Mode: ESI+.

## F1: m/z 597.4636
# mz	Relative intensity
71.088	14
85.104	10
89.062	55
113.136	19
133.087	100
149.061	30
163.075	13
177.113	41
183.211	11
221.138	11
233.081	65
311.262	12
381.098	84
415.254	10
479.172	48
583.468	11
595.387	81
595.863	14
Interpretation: Best ion formula, uncertain: C31H65O10+. This scan alone may not settle the call. Observed at 437 s.

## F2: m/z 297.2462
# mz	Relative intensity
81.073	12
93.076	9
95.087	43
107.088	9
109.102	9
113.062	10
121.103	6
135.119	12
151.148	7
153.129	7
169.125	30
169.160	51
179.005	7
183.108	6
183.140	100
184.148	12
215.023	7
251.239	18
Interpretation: Best ion formula, uncertain: C18H33O3+. This scan alone may not settle the call. Estimated probability 0.88. Observed at 422 s.
Peak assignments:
251.239 C17H31O+ (loss of CH2O2)
183.140 C11H19O2+
169.160 C11H21O+
153.129 C10H17O+
151.148 C11H19+
135.119 C10H15+
109.102 C8H13+
95.087 C7H11+

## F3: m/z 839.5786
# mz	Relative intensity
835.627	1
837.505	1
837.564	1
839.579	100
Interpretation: Best ion formula, uncertain: C41H84NaO15+. This scan alone may not settle the call. Observed at 440 s.

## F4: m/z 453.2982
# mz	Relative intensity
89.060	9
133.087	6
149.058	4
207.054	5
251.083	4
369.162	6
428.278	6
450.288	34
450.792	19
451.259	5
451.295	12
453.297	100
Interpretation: Best ion formula, uncertain: C27H42NaO4+. This ion alone may not settle the call. Observed at 431 s.

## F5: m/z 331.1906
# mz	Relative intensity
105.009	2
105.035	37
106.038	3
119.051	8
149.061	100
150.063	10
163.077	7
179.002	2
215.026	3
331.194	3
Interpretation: [M+Na]+ of C18H28O4; best candidate, uncertain: 2-(2-heptoxyethoxy)ethyl benzoate, CCCCCCCOCCOCCOC(=O)c1ccccc1. Estimated probability 0.58. Observed at 382 s.
Structure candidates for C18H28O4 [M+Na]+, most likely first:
2-(2-heptoxyethoxy)ethyl benzoate, CCCCCCCOCCOCCOC(=O)c1ccccc1, p=0.58
none of these, p=0.42
Peak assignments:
163.077 C10H11O2+
149.061 C9H9O2+
119.051 C8H7O+
105.035 C7H5O+

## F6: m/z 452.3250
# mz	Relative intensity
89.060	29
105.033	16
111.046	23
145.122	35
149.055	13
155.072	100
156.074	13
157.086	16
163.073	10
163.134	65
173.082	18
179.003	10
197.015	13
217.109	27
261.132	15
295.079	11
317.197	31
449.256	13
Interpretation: [M+NH4]+ of C22H42O8; best candidate, uncertain: Bis[2-(2-butoxyethoxy)ethyl] hexandioate, CCCCOCCOCCOC(=O)CCCCC(=O)OCCOCCOCCCC. Estimated probability 0.66. Observed at 398 s.
Structure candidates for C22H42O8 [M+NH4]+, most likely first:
Bis[2-(2-butoxyethoxy)ethyl] hexandioate, CCCCOCCOCCOC(=O)CCCCC(=O)OCCOCCOCCCC, p=0.66
bis[2-[2-(2-methylpropoxy)ethoxy]ethyl] hexanedioate, CC(C)COCCOCCOC(=O)CCCCC(=O)OCCOCCOCC(C)C, p=0.05
none of these, p=0.29
Peak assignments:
217.109 C10H17O5+
173.082 C8H13O4+
163.134 C8H19O3+
157.086 C8H13O3+
155.072 C8H11O3+
145.122 C8H17O2+
111.046 C6H7O2+
105.033 C7H5O+
89.060 C4H9O2+

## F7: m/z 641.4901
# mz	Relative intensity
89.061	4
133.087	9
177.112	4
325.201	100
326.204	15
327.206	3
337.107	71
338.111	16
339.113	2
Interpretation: Best ion formula, uncertain: C33H69O11+. This scan alone may not settle the call. Observed at 443 s.

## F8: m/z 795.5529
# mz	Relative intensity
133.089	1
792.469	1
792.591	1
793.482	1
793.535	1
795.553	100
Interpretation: Best ion formula, uncertain: C39H80NaO14+. This ion alone may not settle the call. Observed at 433 s.

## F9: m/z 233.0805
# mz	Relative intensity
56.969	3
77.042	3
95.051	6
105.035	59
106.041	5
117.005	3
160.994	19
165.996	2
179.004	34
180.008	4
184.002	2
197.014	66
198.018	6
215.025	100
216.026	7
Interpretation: Composition C11H14NaO4+; not identified further. This ion alone may not settle the call. Much of the strong signal is not assigned to this ion. Observed at 401 s.

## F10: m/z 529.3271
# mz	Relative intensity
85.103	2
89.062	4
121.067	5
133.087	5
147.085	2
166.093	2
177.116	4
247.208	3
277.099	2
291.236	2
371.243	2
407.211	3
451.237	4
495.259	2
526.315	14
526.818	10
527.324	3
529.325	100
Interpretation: Composition C26H51NaO7P+; not identified further. This ion alone may not settle the call. Observed at 421 s.

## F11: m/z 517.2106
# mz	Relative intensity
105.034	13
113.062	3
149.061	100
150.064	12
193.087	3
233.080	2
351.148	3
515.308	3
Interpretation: Ion C27H33O10+, likely [M+H]+ of C27H32O10; structure open. Likely class: Benzene and substituted derivatives. Estimated probability 0.70. Observed at 386 s.
Structure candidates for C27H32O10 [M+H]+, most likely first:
O=C(CCCC(=O)OCCOCCOC(=O)c1ccccc1)OCCOCCOC(=O)c1ccccc1 (in silico), p=0.15
CC(C)(C(=O)OCCOCCOC(=O)c1ccccc1)C(=O)OCCOCCOC(=O)c1ccccc1 (in silico), p=0.03
none of these, p=0.82
Peak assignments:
149.061 C9H9O2+
105.034 C7H5O+

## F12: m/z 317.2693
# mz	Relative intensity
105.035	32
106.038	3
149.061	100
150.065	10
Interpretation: Ion C18H37O4+, likely [M+H]+ of C18H36O4; structure open. Observed at 374 s.

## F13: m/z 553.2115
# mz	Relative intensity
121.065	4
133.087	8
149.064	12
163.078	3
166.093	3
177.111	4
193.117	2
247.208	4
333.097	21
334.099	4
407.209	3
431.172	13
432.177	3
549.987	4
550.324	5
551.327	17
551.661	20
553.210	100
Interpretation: Best ion formula, uncertain: C28H34NaO10+. This scan alone may not settle the call. Observed at 410 s.

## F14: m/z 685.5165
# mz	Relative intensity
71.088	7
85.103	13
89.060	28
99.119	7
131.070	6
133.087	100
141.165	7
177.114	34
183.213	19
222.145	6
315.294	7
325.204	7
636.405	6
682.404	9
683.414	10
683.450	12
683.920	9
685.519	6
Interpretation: Ion C35H73O12+, likely [M+H]+ of C35H72O12; structure open. Likely class: Organooxygen compounds. Estimated probability 0.86. Observed at 442 s.
Structure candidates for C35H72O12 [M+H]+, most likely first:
CCCCCCCCCCCCCOCCOCCOCCOCCOCCOCCOCCOCCOCCOCCOCCO, p=0.42
CC(C)CCCCCCCCCCOCCOCCOCCOCCOCCOCCOCCOCCOCCOCCOCCO, p=0.05
none of these, p=0.53
Peak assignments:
325.204 C18H29O5+
315.294 C19H39O3+
183.213 C13H27+
177.114 C8H17O4+
141.165 C10H21+
133.087 C6H13O3+
131.070 C6H11O3+
99.119 C7H15+
89.060 C4H9O2+
85.103 C6H13+

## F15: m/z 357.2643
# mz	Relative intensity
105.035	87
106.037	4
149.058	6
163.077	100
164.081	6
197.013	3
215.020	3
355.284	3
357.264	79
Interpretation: Ranked ion formulas (unconfirmed): C20H37O5+, score 0.61. Top candidate: [M+H]+ of C20H36O5. Under C20H37O5+: peaks explained: 163.077 C10H11O2+, 149.058 C9H9O2+, 105.035 C7H5O+. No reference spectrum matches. Observed at 393 s.

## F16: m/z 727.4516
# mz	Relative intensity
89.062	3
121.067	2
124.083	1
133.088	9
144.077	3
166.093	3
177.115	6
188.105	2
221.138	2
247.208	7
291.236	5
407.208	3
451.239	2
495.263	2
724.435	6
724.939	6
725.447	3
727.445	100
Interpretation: Small ions: 89.062 C4H9O2+. Commonly read as 89.062 (polyethylene glycol unit), though other structures fit. No confident formula. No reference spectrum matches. Observed at 414 s.

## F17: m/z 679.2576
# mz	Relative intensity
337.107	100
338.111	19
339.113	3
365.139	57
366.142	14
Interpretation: Best ion formula, uncertain: C38H40NaO10+. This ion alone may not settle the call. Estimated probability 0.68. Observed at 392 s.

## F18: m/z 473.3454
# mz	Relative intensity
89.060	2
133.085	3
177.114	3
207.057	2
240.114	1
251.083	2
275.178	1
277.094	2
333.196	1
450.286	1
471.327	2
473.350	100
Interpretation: Best ion formula, uncertain: C24H50NaO7+. This scan alone may not settle the call. Observed at 440 s.

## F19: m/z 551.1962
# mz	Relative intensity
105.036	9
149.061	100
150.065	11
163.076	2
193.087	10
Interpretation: Composition C30H31O10+; not identified further. Likely class: Benzene and substituted derivatives. This scan alone may not settle the call. Estimated probability 0.94. Observed at 399 s.
Peak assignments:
193.087 C11H13O3+
149.061 C9H9O2+
105.036 C7H5O+

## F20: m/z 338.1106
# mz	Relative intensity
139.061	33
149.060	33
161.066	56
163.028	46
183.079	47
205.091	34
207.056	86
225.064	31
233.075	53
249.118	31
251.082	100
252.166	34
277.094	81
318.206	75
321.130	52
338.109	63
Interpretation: Best ion formula, uncertain: C18H18NaO5+. What was isolated is the M+1 isotope of that ion. Observed at 443 s.

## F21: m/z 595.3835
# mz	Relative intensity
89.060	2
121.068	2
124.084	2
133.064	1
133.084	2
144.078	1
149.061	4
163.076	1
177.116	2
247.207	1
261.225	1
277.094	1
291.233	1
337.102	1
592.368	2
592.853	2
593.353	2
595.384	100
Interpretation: [M+Na]+ of C31H56O9; best candidate, uncertain: CCCCCCCCCc1ccc(OCCOCCOCCOCCOCCOCCOCCOCCO)cc1. This scan alone may not settle the call. Estimated probability 0.57. Observed at 427 s.
Structure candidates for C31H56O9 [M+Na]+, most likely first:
CCCCCCCCCc1ccc(OCCOCCOCCOCCOCCOCCOCCOCCO)cc1, p=0.57
none of these, p=0.43
Peak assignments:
595.384 C31H56NaO9+ precursor
277.094 C11H17O8+
261.225 C18H29O+
247.207 C17H27O+
163.076 C10H11O2+
149.061 C9H9O2+

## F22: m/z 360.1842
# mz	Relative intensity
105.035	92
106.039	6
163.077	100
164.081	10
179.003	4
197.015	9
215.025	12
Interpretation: Best ion formula, uncertain: C20H26NO5+. This ion alone may not settle the call. Estimated probability 0.52. Observed at 402 s.
Peak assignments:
163.077 C10H11O2+
105.035 C7H5O+

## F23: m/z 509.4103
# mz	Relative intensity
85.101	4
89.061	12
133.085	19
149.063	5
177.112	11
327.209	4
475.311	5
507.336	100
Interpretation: Best ion formula, uncertain: C27H57O8+. This scan alone may not settle the call. Much of the strong signal is not assigned to this ion. Observed at 435 s.

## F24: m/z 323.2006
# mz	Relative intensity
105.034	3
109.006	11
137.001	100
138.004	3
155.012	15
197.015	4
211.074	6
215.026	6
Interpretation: [M+H]+ of C15H31O5P, probably butyl 3-dibutoxyphosphorylpropanoate, CCCCOC(=O)CCP(=O)(OCCCC)OCCCC. Likely class: Organic phosphonic acids and derivatives. Estimated probability 0.72. Observed at 386 s.
Structure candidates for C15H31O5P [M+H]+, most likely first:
butyl 3-dibutoxyphosphorylpropanoate, CCCCOC(=O)CCP(=O)(OCCCC)OCCCC, p=0.72
none of these, p=0.28
Peak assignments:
211.074 C7H16O5P+
137.001 C3H6O4P+
109.006 C2H6O3P+

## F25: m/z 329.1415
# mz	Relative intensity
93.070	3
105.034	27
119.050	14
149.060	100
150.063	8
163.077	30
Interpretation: [M+H]+ of C19H20O5; best candidate, uncertain: 2-(2-benzoyloxyethoxy)ethyl 4-methylbenzoate, Cc1ccc(C(=O)OCCOCCOC(=O)c2ccccc2)cc1. Likely class: Benzene and substituted derivatives. Estimated probability 0.60. Observed at 381 s.
Structure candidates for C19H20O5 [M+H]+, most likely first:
2-(2-benzoyloxyethoxy)ethyl 4-methylbenzoate, Cc1ccc(C(=O)OCCOCCOC(=O)c2ccccc2)cc1, p=0.60
none of these, p=0.40
Peak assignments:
163.077 C10H11O2+
149.060 C9H9O2+
119.050 C8H7O+
105.034 C7H5O+

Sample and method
Organism: Homo sapiens
Acquired on: maXis
Study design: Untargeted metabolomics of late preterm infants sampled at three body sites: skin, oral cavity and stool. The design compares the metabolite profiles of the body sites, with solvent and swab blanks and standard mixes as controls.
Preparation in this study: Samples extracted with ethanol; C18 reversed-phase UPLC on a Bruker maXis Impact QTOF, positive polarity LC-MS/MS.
Method: C18 RP-UPLC maXis Impact positive mode
Material: skin swab
Clinical group: healthy late preterm infant
Tags: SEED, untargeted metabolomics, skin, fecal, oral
